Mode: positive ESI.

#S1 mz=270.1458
> 270.1457 (100) [C13H16N7+ (precursor)]
> 229.2350 (41)
> 229.1194 (32) [C11H13N6+ (loss of C2H3N)]
> 57.0706 (16) [C4H9+]
> 188.0935 (13) [C9H10N5+ (loss of C4H6N2)]
> 187.0983 (13) [C10H11N4+ (loss of C3H5N3)]
> 147.0663 (13) [C7H7N4+ (loss of C6H9N3)]
> 134.0720 (11) [C7H8N3+ (loss of C6H8N4)]
> 110.0714 (10) [C5H8N3+ (loss of C8H8N4)]
> 167.9990 (10)
> 60.0452 (10)
> 81.0456 (9) [C4H5N2+ (loss of C9H11N5)]
> 190.1087 (9) [C9H12N5+ (loss of C4H4N2)]
> 83.9290 (9)
> 81.0701 (8) [C6H9+ (loss of C7H7N7)]
> 63.0900 (7)
Interpretation: Tentative composition C13H16N7+. This scan alone may not settle the call. Retention time: 663 s.

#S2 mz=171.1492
> 171.1490 (100) [C9H19N2O+ (precursor)]
> 72.0450 (86) [C3H6NO+ (loss of C6H13N)]
> 89.0714 (80) [C3H9N2O+ (loss of C6H10)]
> 83.0860 (24) [C6H11+ (loss of C3H8N2O)]
> 55.0550 (18) [C4H7+ (loss of C5H12N2O)]
> 100.1124 (11) [C6H14N+ (loss of C3H5NO)]
> 154.1337 (7)
> 113.1076 (6) [C6H13N2+ (loss of C3H6O)]
> 93.0581 (4)
> 111.0920 (4) [C6H11N2+ (loss of C3H8O)]
> 94.0609 (4)
> 92.0499 (3)
> 93.0525 (3)
> 72.0813 (2)
> 69.0705 (2)
> 125.0904 (2)
> 59.0610 (2)
> 85.0765 (2)
> 83.0607 (2)
Interpretation: Ion C9H19N2O+, likely [M+H]+ of C9H18N2O; structure open. Retention time: 667 s.
Chance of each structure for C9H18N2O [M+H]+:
3-Cyclohexyl-1,1-dimethylurea, CN(C)C(=O)NC1CCCCC1 0.28
other 0.72

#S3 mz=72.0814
> 72.0814 (100) [C4H10N+ (precursor)]
> 55.0550 (22) [C4H7+ (loss of NH3)]
> 57.0580 (10)
> 55.0186 (6)
> 56.0502 (2) [C3H6N+ (loss of CH4)]
> 54.0346 (2)
> 70.0657 (1)
> 53.0394 (1)
Interpretation: Ion C4H10N+, likely [M+H]+ of C4H9N; structure open. Retention time: 667 s.
Chance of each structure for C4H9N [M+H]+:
Pyrrolidine, C1CCNC1 0.43
3-Buten-1-amine, C=CCCN 0.08
cyclopropyl(methanidyl)azanium, [CH2-][NH2+]C1CC1 0.03
other 0.46

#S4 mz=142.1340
> 118.9675 (100)
> 100.0509 (52)
> 84.0813 (44) [C5H10N+ (loss of C2H6N2)]
> 100.0874 (40) [C4H10N3+ (loss of C3H6)]
> 59.9310 (38)
> 142.1340 (35) [C7H16N3+ (precursor)]
> 59.0611 (34) [C2H7N2+ (loss of C5H9N)]
> 125.1074 (33) [C7H13N2+ (loss of NH3)]
> 56.0502 (24) [C3H6N+ (loss of C4H10N2)]
> 70.0657 (22) [C4H8N+ (loss of C3H8N2)]
> 111.0920 (21) [C6H11N2+ (loss of CH5N)]
> 112.0873 (20) [C5H10N3+ (loss of C2H6)]
> 97.0766 (15) [C5H9N2+ (loss of C2H7N)]
> 83.0608 (13) [C4H7N2+ (loss of C3H9N)]
> 98.0717 (11) [C4H8N3+ (loss of C3H8)]
> 100.9570 (11)
> 99.0921 (10) [C5H11N2+ (loss of C2H5N)]
> 72.0814 (10) [C4H10N+ (loss of C3H6N2)]
> 60.0451 (10)
> 58.0659 (10) [C3H8N+ (loss of C4H8N2)]
> 101.0714 (9)
> 85.0765 (8) [C4H9N2+ (loss of C3H7N)]
> 57.0455 (5) [C2H5N2+ (loss of C5H11N)]
> 55.0551 (5) [C4H7+ (loss of C3H9N3)]
> 100.1124 (5) [C6H14N+ (loss of CH2N2)]
> 113.9640 (4)
> 83.0248 (4)
> 83.0860 (4)
Interpretation: Ion formula C7H16N3+; adduct and structure open. Retention time: 667 s.

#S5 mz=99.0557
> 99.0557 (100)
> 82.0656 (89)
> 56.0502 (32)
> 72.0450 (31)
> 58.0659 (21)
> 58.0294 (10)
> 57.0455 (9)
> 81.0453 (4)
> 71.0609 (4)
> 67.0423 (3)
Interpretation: Ion C4H7N2O+, likely [M+H]+ of C4H6N2O; structure open. Retention time: 668 s.

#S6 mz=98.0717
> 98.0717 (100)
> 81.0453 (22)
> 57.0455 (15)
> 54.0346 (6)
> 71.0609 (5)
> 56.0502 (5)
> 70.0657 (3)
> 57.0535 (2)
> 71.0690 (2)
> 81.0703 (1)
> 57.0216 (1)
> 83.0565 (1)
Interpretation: Losses from the precursor: NH3 to 81.0453, HCN to 71.0609. Tentative formulas, best first: C4H8N3+ 0.89. The first would be C4H7N3 as [M+H]+. Assuming C4H8N3+: main product ions: 81.0453 C4H5N2+, 71.0609 C3H7N2+, 57.0455 C2H5N2+, 56.0502 C3H6N+, 54.0346 C3H4N+. Retention time: 670 s.

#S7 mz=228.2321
> 228.2319 (100) [C14H30NO+ (precursor)]
> 60.0451 (31) [C2H6NO+ (loss of C12H24)]
> 95.0859 (12) [C7H11+ (loss of C7H19NO)]
> 57.0706 (12) [C4H9+ (loss of C10H21NO)]
> 81.0704 (7) [C6H9+ (loss of C8H21NO)]
> 109.1014 (6) [C8H13+ (loss of C6H17NO)]
> 175.1480 (5)
> 67.0548 (5) [C5H7+ (loss of C9H23NO)]
> 118.9675 (5)
> 71.0862 (5) [C5H11+ (loss of C9H19NO)]
> 163.9647 (4)
> 55.0549 (4) [C4H7+ (loss of C10H23NO)]
> 186.9809 (4)
> 83.0861 (3) [C6H11+ (loss of C8H19NO)]
> 193.1589 (3)
> 119.9753 (3)
> 69.0705 (3) [C5H9+ (loss of C9H21NO)]
> 116.9517 (3)
> 117.9598 (3)
> 97.1015 (2) [C7H13+ (loss of C7H17NO)]
> 133.1013 (2)
> 90.9772 (2)
> 187.0977 (2)
> 142.9911 (2)
> 141.9832 (2)
> 85.1016 (2) [C6H13+ (loss of C8H17NO)]
> 211.1687 (2)
> 93.0701 (2) [C7H9+ (loss of C7H21NO)]
Interpretation: Ion C14H30NO+, likely [M+H]+ of C14H29NO; structure open. Retention time: 670 s.
Chance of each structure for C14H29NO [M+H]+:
Tetradecanamide, CCCCCCCCCCCCCC(N)=O 0.15
N-dodecylacetamide, CCCCCCCCCCCCNC(C)=O 0.07
other 0.78

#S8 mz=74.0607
> 74.0606 (100) [C3H8NO+ (precursor)]
> 56.0502 (23) [C3H6N+ (loss of H2O)]
> 58.0659 (4)
> 59.0736 (2)
> 57.0342 (2) [C3H5O+ (loss of NH3)]
> 57.0706 (1)
Interpretation: Tentative composition C3H8NO+. Retention time: 671 s.
Chance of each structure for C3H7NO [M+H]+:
2-aminoprop-2-en-1-ol, C=C(N)CO 0.15
N-Methylacetamide, CNC(C)=O 0.11
Propanamide, CCC(N)=O 0.09
3-aminoprop-2-en-1-ol, NC=CCO 0.08
Aminoacetone, CC(=O)CN 0.07
other 0.50

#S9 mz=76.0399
> 76.0399 (100) [C2H6NO2+ (precursor)]
> 59.0373 (88)
> 58.0295 (14) [C2H4NO+ (loss of H2O)]
> 58.0659 (3)
Interpretation: Tentative composition C2H6NO2+. Retention time: 671 s.
Chance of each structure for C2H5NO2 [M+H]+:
N,N-dihydroxyethenamine, C=CN(O)O 0.11
Glycine, NCC(=O)O 0.08
Nitroethane, CC[N+](=O)[O-] 0.06
2-hydroxyacetamide, NC(=O)CO 0.05
Acetohydroxamic acid, CC(=O)NO 0.04
other 0.66

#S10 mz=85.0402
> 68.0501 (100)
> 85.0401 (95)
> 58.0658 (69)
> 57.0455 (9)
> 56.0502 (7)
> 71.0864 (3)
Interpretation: Fragments with one fitting formula: 57.0455 C2H5N2+. Retention time: 671 s.

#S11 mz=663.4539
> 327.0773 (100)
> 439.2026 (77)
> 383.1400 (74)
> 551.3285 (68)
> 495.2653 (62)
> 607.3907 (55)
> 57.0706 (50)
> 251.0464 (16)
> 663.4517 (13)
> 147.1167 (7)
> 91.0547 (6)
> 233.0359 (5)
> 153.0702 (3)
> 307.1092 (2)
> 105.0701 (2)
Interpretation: Fragments with one fitting formula: 147.1167 C11H15+, 91.0547 C7H7+, 57.0706 C4H9+. Retention time: 672 s.

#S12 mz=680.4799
> 327.0774 (100)
> 439.2031 (97) [C26H32O4P+]
> 495.2657 (82) [C30H40O4P+ (loss of C12H27N)]
> 607.3916 (66) [C38H56O4P+ (loss of C4H11N)]
> 383.1396 (53)
> 57.0706 (49) [C4H9+]
> 663.4553 (44) [C42H64O4P+ (loss of NH3)]
> 551.3290 (30) [C34H48O4P+ (loss of C8H19N)]
> 251.0457 (5)
> 439.1459 (4)
> 383.0947 (4)
> 147.1172 (3)
> 91.0545 (3)
> 307.1086 (3)
> 675.2294 (3)
> 429.7657 (2)
Interpretation: Tentative composition C42H67NO4P+. Likely class: Organic phosphoric acids and derivatives. Retention time: 672 s.

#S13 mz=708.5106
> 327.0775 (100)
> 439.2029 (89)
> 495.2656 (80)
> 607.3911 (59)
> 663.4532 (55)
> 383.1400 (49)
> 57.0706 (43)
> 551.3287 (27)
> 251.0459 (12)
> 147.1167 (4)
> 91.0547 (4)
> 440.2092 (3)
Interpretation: Losses from the precursor: C2H7N to 663.4532. Fragments with one fitting formula: 57.0706 C4H9+. Retention time: 672 s.

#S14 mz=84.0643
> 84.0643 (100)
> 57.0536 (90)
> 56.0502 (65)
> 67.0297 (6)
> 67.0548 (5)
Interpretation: Losses from the precursor: HCN to 57.0536. Retention time: 673 s.

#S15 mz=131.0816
> 72.0813 (100) [C4H10N+ (loss of CHNO2)]
> 58.0740 (94)
> 85.0766 (45) [C4H9N2+ (loss of CH2O2)]
> 75.1003 (41)
> 74.0971 (38)
> 73.0847 (36)
> 98.0478 (31)
> 57.0707 (28) [C4H9+ (loss of CH2N2O2)]
> 85.0481 (25)
> 58.0659 (25) [C3H8N+ (loss of C2H3NO2)]
> 131.0819 (23) [C5H11N2O2+ (precursor)]
> 59.0613 (21) [C2H7N2+ (loss of C3H4O2)]
> 73.0656 (21) [C4H9O+ (loss of CH2N2O)]
> 99.0186 (20)
Interpretation: Ion C5H11N2O2+, likely [M+H]+ of C5H10N2O2; structure open. Retention time: 676 s.

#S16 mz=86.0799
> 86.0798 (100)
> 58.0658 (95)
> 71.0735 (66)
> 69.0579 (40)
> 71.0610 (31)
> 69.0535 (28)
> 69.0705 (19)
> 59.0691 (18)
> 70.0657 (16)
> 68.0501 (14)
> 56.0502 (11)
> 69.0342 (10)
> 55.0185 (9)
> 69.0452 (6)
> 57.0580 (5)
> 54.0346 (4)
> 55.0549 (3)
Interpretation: Losses from the precursor: NH3 to 69.0535. Retention time: 676 s.

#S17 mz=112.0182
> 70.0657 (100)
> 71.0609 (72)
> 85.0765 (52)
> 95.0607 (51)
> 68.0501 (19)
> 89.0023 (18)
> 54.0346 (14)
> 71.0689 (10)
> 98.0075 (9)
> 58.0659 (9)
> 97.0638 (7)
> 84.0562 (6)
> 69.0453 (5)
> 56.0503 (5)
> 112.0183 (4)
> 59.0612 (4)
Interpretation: Unknown. Retention time: 676 s.

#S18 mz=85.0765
> 85.0765 (100) [C4H9N2+ (precursor)]
> 68.0501 (23) [C4H6N+ (loss of NH3)]
> 58.0658 (19) [C3H8N+ (loss of HCN)]
> 56.0502 (2) [C3H6N+ (loss of CH3N)]
> 57.0455 (1) [C2H5N2+ (loss of C2H4)]
Interpretation: Ion C4H9N2+, likely [M+H]+ of C4H8N2; structure open. Retention time: 678 s.
Chance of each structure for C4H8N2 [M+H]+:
4-aminobutanenitrile, N#CCCCN 0.11
2-methylpropane-1,3-diimine, CC(C=N)C=N 0.04
other 0.85

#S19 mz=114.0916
> 114.0915 (100) [C6H12NO+ (precursor)]
> 97.0764 (13)
> 79.0548 (10) [C6H7+ (loss of H2O + NH3)]
> 96.0811 (7) [C6H10N+ (loss of H2O)]
> 69.0705 (7) [C5H9+ (loss of CH3NO)]
> 70.0657 (7) [C4H8N+ (loss of C2H4O)]
> 84.0641 (6)
> 72.0813 (6) [C4H10N+ (loss of C2H2O)]
> 97.0658 (3) [C6H9O+ (loss of NH3)]
> 55.0550 (2) [C4H7+ (loss of C2H5NO)]
> 68.0501 (2) [C4H6N+ (loss of C2H6O)]
> 56.0502 (2) [C3H6N+ (loss of C3H6O)]
> 83.0608 (2)
> 71.0609 (2)
> 80.0500 (1) [C5H6N+ (loss of CH6O)]
> 86.0969 (1) [C5H12N+ (loss of CO)]
> 58.0659 (1) [C3H8N+ (loss of C3H4O)]
> 60.0450 (1) [C2H6NO+ (loss of C4H6)]
> 84.0578 (1)
> 67.0548 (1) [C5H7+ (loss of CH5NO)]
> 71.0859 (1) [C5H11+ (loss of HNCO)]
> 86.0604 (1) [C4H8NO+ (loss of C2H4)]
> 54.0345 (1) [C3H4N+ (loss of C3H8O)]
> 59.0610 (1)
> 71.0690 (1)
> 55.0185 (1) [C3H3O+ (loss of C3H9N)]
> 55.0379 (1)
> 57.0454 (1)
Interpretation: Ion formula C6H12NO+; adduct and structure open. Retention time: 678 s.

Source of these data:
Mass spectrometer: Q Exactive
Run type: blank
Method: polar C18, positive mode, Q Exactive
Dataset: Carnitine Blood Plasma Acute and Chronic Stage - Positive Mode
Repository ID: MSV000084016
